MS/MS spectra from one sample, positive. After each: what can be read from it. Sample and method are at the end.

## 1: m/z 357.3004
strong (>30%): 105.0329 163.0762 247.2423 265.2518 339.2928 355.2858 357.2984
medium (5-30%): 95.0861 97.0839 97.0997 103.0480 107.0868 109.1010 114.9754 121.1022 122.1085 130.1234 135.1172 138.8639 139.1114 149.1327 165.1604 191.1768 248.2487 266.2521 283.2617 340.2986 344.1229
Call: Composition C21H41O4+; not identified further. (p = 1.00). It comes off at 446 s.
Annotated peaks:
95.0861: C7H11+
105.0329: C7H5O+
109.1010: C8H13+
121.1022: C9H13+
135.1172: C10H15+
139.1114: C9H15O+
149.1327: C11H17+
247.2423: C18H31+
265.2518: C18H33O+
283.2617: C18H35O2+
357.2984: C21H41O4+ precursor

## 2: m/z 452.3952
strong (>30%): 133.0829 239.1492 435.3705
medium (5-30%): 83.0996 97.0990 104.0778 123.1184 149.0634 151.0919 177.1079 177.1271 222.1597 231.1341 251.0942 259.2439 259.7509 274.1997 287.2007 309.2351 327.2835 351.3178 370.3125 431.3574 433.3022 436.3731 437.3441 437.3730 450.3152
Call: [M+NH4]+ of C24H50O6; a weak lead is CCCCCCCCCCCCCCOCCOCCOCCOCCOCCO or something close to it. Some main peaks are unassigned, so the spectrum may be mixed. It comes off at 441 s.

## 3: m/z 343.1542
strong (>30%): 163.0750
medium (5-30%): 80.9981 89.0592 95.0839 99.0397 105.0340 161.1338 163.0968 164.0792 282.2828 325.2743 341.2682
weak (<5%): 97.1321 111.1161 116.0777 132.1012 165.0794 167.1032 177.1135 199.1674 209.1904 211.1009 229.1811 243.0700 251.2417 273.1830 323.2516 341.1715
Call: Tentatively Di(propylene glycol) dibenzoate, CC(COCC(C)OC(=O)c1ccccc1)OC(=O)c1ccccc1 (C20H22O5, [M+H]+). (p = 0.63). It comes off at 426 s.
Annotated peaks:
80.9981: C4HO2+
105.0340: C7H5O+
111.1161: C8H15+
163.0750: C10H11O2+
163.0968: C7H15O4+
Structure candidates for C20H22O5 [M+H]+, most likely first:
Di(propylene glycol) dibenzoate, CC(COCC(C)OC(=O)c1ccccc1)OC(=O)c1ccccc1: 63%
2-(2-benzoyloxypropoxy)propyl benzoate, CC(COC(=O)c1ccccc1)OCC(C)OC(=O)c1ccccc1: 9%
3-(3-benzoyloxypropoxy)propyl benzoate, O=C(OCCCOCCCOC(=O)c1ccccc1)c1ccccc1: 6%
other: 22%

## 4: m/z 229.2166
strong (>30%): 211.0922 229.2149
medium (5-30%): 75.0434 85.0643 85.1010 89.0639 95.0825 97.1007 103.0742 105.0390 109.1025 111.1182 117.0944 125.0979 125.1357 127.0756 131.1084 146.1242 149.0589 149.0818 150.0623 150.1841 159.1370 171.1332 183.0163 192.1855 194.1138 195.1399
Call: Composition C14H29O2+; not identified further. Some main peaks are unassigned, so the spectrum may be mixed. It comes off at 426 s.

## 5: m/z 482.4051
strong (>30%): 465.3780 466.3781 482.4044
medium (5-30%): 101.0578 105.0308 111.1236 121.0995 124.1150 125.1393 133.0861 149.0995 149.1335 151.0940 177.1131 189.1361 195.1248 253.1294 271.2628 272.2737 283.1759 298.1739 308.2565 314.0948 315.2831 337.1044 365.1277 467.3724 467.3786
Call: Neutral losses: NH3 to 465.3780. Low-mass fragments fit 149.1335 C11H17+. It comes off at 430 s.

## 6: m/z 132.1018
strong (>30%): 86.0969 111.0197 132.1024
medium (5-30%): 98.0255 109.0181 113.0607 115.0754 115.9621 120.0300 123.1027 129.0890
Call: C6H14NO2+; most likely C6H13NO2 as [M+H]+. No structure assigned. It comes off at 432 s.

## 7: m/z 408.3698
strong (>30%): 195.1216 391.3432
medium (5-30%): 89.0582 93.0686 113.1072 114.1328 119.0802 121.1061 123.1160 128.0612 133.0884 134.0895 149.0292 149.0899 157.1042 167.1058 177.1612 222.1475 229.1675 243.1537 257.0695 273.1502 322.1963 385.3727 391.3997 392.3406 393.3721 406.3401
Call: C22H50NO5+; most likely C22H46O5 as [M+NH4]+. No structure assigned. (p = 0.74). It comes off at 435 s.
Annotated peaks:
123.1160: C9H15+
167.1058: C10H15O2+
195.1216: C8H19O5+
391.3432: C22H47O5+
Structure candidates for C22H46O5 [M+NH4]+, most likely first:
2-[2-[2-(2-tetradecoxyethoxy)ethoxy]ethoxy]ethanol, CCCCCCCCCCCCCCOCCOCCOCCOCCO: 38%
other: 62%

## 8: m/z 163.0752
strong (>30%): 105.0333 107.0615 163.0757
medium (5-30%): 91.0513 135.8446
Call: C10H11O2+; most likely C10H10O2 as [M+H]+. No structure assigned. (p = 0.80). It comes off at 438 s.
Annotated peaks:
105.0333: C7H5O+
163.0757: C10H11O2+ precursor
Structure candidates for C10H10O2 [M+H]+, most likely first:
5-ethoxy-2-benzofuran, CCOc1ccc2cocc2c1: 18%
Benzoylacetone, CC(=O)CC(=O)c1ccccc1: 15%
Allyl benzoate, C=CCOC(=O)c1ccccc1: 14%
other: 53%

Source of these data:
Organism or sample type: Homo sapiens
MS platform: maXis
Preparation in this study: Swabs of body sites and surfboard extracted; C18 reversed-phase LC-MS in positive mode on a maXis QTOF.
This injection: method: C18 reversed phase, positive mode, maXis; material: skin swab: Foot
Data set: Surferbiome Ireland
